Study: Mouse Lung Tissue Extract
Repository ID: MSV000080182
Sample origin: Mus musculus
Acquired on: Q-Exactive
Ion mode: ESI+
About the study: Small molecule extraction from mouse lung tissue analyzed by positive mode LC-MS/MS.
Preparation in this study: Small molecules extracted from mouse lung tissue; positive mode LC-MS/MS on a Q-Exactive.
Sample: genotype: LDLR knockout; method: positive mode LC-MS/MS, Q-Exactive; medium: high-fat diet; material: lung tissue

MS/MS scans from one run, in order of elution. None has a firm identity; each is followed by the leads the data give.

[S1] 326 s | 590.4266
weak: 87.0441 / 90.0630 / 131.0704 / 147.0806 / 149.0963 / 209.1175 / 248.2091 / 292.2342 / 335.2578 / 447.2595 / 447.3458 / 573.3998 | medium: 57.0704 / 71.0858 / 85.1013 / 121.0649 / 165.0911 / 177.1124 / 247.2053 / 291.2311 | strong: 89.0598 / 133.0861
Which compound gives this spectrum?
[M+NH4]+ of C31H56O9; a weak lead is CCCCCCCCCc1ccc(OCCOCCOCCOCCOCCOCCOCCOCCO)cc1 or something close to it.
Ranked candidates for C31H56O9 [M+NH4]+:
CCCCCCCCCc1ccc(OCCOCCOCCOCCOCCOCCOCCOCCO)cc1 (30%)
CCCCCCC(C)(C)c1ccc(OCCOCCOCCOCCOCCOCCOCCOCCO)cc1 (20%)
something else (50%)

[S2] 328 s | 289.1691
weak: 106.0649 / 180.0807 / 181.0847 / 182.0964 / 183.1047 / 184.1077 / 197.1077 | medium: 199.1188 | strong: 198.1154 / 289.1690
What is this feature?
Tentatively DTPD, Cc1ccccc1Nc1ccc(Nc2ccccc2C)cc1 (C20H20N2, [M+H]+).
Ranked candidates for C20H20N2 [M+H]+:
DTPD, Cc1ccccc1Nc1ccc(Nc2ccccc2C)cc1 (68%)
1-N,4-N-bis(4-methylphenyl)benzene-1,4-diamine, Cc1ccc(Nc2ccc(Nc3ccc(C)cc3)cc2)cc1 (8%)
1-N,4-N-bis(3-methylphenyl)benzene-1,4-diamine, Cc1cccc(Nc2ccc(Nc3cccc(C)c3)cc2)c1 (3%)
something else (21%)

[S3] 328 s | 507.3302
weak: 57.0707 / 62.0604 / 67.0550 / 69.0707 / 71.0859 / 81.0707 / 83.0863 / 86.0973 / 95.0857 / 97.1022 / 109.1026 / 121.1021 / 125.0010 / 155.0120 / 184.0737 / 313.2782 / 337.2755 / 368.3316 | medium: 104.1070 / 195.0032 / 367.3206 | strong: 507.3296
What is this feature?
By mass alone: 104.1070 C5H14NO+, 95.0857 C7H11+, 86.0973 C5H12N+, 81.0707 C6H9+, 69.0707 C5H9+, 67.0550 C5H7+, 62.0604 C2H8NO+, 57.0707 C4H9+.

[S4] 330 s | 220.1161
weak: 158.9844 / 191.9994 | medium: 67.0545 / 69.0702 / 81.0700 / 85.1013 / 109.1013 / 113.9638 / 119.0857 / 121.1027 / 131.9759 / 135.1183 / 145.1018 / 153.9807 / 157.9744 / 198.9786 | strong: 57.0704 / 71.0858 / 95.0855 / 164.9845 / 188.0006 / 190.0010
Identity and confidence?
By mass alone: 145.1018 C11H13+, 119.0857 C9H11+, 109.1013 C8H13+, 95.0855 C7H11+, 81.0700 C6H9+, 69.0702 C5H9+, 67.0545 C5H7+, 57.0704 C4H9+.

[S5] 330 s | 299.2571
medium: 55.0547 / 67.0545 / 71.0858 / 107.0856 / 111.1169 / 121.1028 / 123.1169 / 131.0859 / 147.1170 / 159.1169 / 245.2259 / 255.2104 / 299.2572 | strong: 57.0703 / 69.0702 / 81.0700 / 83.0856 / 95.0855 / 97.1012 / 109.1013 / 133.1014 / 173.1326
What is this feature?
Mass differences fit 3 H2O to 245.2259. The ion is C18H35O3+.

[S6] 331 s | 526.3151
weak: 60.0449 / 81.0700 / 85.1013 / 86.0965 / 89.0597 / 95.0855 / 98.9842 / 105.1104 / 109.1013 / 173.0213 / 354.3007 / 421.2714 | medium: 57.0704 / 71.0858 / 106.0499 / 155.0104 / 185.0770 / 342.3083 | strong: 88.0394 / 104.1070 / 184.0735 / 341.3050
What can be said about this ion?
Tentatively the lipid LPS 18:0 (C24H48NO9P, [M+H]+).

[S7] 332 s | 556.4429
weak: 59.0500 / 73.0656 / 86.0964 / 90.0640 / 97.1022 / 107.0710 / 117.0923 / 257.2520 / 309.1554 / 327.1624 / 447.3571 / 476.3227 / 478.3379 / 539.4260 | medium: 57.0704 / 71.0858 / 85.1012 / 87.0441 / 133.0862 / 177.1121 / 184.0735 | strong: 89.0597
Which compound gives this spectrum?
[M+NH4]+ of C28H58O9; probably Octaethylene glycol monododecyl ether, CCCCCCCCCCCCOCCOCCOCCOCCOCCOCCOCCOCCO or a near isomer.
Ranked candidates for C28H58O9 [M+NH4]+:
Octaethylene glycol monododecyl ether, CCCCCCCCCCCCOCCOCCOCCOCCOCCOCCOCCOCCO (72%)
something else (28%)

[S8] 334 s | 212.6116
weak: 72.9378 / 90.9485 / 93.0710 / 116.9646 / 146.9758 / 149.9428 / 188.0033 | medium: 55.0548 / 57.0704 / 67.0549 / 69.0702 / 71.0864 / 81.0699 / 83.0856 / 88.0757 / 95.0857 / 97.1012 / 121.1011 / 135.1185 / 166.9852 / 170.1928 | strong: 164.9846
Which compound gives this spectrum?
Unassigned.

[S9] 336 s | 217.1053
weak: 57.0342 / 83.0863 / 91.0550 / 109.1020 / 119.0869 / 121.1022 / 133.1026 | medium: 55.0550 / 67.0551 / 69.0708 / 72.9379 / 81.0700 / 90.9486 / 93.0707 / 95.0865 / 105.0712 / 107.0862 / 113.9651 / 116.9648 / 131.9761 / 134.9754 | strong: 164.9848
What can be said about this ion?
Tentative composition C10H17O5+. This spectrum alone may not be enough to confirm it.

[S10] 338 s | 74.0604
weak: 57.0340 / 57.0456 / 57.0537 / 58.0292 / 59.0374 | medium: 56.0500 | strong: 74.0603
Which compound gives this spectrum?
Mass differences fit H2O to 56.0500. Likely formula C3H7NO ([M+H]+, ion C3H8NO+).
Ranked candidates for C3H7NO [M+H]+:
Aminoacetone, CC(=O)CN (42%)
Acetone oxime, CC(C)=NO (6%)
N-Methylacetamide, CNC(C)=O (3%)
3-Aminopropanal, NCCC=O (3%)
something else (46%)

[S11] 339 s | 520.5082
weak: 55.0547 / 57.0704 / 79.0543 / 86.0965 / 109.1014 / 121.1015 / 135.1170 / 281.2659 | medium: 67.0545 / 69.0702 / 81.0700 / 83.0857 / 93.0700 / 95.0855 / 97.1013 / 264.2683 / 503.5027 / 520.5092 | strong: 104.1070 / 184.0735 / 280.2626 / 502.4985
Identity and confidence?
Mass differences fit H2O to 502.4985. By mass alone: 104.1070 C5H14NO+, 97.1013 C7H13+, 95.0855 C7H11+, 93.0700 C7H9+, 83.0857 C6H11+, 81.0700 C6H9+, 69.0702 C5H9+, 67.0545 C5H7+.

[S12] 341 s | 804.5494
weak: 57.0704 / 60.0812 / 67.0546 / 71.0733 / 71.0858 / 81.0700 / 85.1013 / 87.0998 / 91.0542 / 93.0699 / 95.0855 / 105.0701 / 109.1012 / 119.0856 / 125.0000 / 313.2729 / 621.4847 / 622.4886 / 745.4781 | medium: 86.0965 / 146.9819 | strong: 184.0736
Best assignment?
Tentative composition C44H80NNaO8P+. Class: Glycerophospholipids.

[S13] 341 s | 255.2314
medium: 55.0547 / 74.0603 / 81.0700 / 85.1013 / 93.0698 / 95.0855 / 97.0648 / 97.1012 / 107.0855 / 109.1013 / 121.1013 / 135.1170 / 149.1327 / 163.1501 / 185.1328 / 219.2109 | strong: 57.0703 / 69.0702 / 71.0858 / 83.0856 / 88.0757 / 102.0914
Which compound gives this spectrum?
Mass differences fit 2 H2O to 219.2109. The ion is C16H31O2+. A better scan would help confirm this.

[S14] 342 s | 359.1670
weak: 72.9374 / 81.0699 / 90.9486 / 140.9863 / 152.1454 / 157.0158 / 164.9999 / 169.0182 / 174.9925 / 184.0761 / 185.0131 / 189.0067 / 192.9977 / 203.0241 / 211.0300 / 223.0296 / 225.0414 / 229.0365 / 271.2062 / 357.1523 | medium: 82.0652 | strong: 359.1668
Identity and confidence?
Reads as metal adduct ion.

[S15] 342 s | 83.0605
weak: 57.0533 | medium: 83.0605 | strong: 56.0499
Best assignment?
Mass differences fit HCN to 56.0499. Likely formula C4H6N2 ([M+H]+, ion C4H7N2+).
Ranked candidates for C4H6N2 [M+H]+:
Fomepizole, Cc1cn[nH]c1 (39%)
4-methylimidazole, Cc1cnc[nH]1 (9%)
something else (52%)
